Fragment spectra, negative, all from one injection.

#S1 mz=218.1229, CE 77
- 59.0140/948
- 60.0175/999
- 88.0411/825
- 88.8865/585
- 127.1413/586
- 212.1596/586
Composition C9H17N2O4-; not identified further. What was isolated is the M+1 isotope of that ion. The spectrum may be mixed. RT 6.1 min.

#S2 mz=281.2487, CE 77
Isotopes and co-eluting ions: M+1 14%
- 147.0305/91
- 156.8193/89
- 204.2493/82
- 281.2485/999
Composition C18H33O2-; not identified further. RT 6.1 min.

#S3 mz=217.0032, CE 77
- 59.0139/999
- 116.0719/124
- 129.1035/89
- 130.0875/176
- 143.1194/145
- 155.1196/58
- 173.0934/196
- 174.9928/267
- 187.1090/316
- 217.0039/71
Ion formula probably C4H9O8S-. This ion alone may not settle the call. The spectrum may be mixed. RT 6.1 min.
Peak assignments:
59.0139 C2H3O2- (loss of C2H6O6S)
174.9928 C2H7O7S- (loss of C2H2O)
217.0039 C4H9O8S- (precursor)

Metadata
Species: Escherichia coli
MS platform: Thermo Orbitrap Exploris 240
Strain: clinical isolate
Material: bacterial cell pellet
Time: 4 h
Dose: 4x MIC
Title: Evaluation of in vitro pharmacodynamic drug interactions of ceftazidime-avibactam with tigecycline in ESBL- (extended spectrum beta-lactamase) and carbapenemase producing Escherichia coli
